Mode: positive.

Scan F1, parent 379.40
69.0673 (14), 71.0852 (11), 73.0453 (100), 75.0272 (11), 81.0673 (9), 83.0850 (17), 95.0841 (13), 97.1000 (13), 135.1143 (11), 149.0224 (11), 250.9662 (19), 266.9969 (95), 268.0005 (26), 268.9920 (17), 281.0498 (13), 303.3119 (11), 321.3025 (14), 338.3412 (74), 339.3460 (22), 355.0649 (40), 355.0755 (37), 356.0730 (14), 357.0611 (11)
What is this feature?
Fragments with one fitting formula: 71.0852 C5H11+. Formula: undetermined. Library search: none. Retention 17.4 min.

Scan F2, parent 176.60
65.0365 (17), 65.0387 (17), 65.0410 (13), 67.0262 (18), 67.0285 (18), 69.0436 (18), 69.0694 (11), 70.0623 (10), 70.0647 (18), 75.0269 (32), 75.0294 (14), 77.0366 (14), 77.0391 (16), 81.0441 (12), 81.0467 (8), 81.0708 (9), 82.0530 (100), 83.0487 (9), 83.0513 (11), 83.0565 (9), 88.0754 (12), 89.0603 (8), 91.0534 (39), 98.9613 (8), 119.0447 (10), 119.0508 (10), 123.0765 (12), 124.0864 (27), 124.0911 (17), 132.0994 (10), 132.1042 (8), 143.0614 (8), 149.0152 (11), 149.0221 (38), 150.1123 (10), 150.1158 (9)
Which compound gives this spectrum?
Formula: undetermined. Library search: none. Retention 17.4 min.

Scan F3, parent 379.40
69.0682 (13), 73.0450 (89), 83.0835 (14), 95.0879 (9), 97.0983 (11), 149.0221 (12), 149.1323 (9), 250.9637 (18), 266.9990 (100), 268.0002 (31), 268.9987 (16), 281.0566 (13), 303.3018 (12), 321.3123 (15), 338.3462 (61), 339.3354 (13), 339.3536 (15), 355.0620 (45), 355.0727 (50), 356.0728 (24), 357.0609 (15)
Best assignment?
Fragments with one fitting formula: 149.1323 C11H17+. Formula: undetermined. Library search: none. Retention 17.4 min.

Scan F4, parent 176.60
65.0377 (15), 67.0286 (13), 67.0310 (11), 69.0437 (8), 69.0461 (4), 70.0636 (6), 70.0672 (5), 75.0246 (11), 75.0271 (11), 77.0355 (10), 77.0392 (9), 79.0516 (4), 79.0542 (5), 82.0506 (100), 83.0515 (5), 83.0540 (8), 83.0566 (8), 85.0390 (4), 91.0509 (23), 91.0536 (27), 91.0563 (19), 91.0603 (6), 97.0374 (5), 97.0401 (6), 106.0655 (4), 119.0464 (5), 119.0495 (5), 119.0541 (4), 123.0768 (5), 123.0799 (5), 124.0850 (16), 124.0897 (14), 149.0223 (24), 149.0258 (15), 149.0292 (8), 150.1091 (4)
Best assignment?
Formula: undetermined. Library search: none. Retention 17.4 min.

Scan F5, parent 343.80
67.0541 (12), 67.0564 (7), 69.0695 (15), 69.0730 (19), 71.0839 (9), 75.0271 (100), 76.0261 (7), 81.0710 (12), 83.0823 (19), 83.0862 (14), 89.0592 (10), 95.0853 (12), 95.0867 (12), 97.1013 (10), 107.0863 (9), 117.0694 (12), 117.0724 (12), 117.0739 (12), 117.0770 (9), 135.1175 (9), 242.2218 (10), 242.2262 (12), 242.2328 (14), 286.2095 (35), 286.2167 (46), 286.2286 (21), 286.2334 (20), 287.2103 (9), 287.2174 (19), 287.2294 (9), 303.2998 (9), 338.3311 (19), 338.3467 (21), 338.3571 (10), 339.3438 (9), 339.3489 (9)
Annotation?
Fragments with one fitting formula: 97.1013 C7H13+, 95.0853 C7H11+, 69.0695 C5H9+, 67.0541 C5H7+. Formula: undetermined. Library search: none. Retention 17.4 min.

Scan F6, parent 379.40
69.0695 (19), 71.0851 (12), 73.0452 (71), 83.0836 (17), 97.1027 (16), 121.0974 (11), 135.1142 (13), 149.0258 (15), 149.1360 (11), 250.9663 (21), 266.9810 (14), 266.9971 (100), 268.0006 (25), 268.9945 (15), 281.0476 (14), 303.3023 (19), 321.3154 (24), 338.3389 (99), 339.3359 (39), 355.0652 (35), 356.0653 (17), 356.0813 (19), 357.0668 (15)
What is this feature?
Fragments with one fitting formula: 121.0974 C4H13N2O2+, 69.0695 C5H9+. Formula: undetermined. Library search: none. Retention 17.4 min.

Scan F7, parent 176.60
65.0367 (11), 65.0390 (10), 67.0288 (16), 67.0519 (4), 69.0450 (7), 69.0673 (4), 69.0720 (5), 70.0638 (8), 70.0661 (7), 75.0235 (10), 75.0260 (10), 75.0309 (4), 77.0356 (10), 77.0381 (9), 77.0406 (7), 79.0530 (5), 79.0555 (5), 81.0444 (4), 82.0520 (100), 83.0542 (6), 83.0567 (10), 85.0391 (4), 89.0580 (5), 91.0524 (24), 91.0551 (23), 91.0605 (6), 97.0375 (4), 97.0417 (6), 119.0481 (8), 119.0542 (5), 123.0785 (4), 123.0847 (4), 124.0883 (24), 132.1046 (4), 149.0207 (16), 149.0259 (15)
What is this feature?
Formula: undetermined. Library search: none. Retention 17.4 min.

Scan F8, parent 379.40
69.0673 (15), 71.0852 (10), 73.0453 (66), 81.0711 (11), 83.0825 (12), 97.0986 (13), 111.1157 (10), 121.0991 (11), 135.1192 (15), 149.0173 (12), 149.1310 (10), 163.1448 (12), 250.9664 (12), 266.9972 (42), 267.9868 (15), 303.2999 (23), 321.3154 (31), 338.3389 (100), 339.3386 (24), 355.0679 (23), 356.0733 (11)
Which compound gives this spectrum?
Fragments with one fitting formula: 71.0852 C5H11+. Formula: undetermined. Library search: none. Retention 17.4 min.

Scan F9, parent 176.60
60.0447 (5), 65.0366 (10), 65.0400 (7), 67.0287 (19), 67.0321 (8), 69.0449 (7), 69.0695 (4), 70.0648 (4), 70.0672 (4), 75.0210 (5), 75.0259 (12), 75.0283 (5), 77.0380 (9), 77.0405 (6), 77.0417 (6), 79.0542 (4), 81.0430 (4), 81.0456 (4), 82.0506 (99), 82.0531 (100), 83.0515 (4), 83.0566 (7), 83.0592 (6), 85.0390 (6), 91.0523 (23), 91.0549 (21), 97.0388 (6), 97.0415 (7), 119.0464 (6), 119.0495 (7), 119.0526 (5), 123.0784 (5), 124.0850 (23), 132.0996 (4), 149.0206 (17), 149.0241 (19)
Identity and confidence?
Formula: undetermined. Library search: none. Retention 17.4 min.

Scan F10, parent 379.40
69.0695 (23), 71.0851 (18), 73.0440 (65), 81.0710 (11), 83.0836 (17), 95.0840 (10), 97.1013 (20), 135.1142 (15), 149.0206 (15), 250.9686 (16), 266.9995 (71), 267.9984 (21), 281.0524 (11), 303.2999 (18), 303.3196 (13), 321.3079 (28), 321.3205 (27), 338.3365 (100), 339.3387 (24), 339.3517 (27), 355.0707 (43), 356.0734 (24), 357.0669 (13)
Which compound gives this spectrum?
Fragments with one fitting formula: 97.1013 C7H13+, 69.0695 C5H9+. Formula: undetermined. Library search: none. Retention 17.4 min.

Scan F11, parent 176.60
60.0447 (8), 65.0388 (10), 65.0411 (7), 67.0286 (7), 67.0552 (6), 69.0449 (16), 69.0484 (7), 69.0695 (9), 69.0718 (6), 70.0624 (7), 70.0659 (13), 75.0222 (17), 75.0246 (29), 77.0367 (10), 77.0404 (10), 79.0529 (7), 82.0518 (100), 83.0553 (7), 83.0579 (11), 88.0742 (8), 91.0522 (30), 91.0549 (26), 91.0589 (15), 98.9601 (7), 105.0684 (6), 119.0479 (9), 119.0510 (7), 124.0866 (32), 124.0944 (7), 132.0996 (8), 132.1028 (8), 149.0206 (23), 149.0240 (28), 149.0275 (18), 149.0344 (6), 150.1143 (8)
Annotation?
Formula: undetermined. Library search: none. Retention 17.4 min.

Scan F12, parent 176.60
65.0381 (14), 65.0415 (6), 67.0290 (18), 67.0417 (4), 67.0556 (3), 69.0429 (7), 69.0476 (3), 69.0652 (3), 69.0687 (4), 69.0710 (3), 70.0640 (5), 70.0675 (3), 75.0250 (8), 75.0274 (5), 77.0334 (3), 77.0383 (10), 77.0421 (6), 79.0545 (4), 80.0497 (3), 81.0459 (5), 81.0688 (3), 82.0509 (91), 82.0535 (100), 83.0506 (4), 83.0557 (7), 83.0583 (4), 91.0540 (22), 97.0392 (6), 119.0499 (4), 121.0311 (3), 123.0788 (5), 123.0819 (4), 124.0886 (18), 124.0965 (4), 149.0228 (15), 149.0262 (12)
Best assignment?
Formula: undetermined. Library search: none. Retention 17.5 min.

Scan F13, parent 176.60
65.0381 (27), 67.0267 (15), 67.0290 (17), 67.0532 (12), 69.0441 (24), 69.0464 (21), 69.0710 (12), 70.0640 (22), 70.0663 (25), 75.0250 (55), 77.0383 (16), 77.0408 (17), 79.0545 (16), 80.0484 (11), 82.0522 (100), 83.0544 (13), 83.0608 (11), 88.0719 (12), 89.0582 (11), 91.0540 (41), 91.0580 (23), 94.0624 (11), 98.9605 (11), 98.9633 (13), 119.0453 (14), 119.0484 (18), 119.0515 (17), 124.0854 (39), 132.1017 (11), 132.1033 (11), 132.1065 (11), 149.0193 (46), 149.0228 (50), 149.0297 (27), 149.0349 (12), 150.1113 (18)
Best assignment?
Formula: undetermined. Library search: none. Retention 17.5 min.

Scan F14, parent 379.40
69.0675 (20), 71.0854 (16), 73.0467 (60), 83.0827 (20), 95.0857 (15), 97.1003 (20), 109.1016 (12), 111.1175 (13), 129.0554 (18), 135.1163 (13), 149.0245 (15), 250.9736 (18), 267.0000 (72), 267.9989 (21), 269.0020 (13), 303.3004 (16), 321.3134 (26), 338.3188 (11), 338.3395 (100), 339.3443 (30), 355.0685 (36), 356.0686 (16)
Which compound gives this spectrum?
Fragments with one fitting formula: 109.1016 C8H13+, 95.0857 C7H11+, 71.0854 C5H11+. Formula: undetermined. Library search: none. Retention 17.5 min.

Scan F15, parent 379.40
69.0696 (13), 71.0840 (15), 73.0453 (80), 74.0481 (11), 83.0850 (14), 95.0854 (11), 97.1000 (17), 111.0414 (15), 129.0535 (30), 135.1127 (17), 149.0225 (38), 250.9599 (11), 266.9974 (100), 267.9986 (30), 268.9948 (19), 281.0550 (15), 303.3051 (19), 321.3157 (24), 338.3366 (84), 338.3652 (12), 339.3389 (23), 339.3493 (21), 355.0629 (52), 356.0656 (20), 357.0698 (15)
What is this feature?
Fragments with one fitting formula: 135.1127 C5H15N2O2+, 95.0854 C7H11+, 69.0696 C5H9+. Formula: undetermined. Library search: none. Retention 17.5 min.

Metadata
Run type: blank
Method: in-house method, reversed-phase LC-HRMS
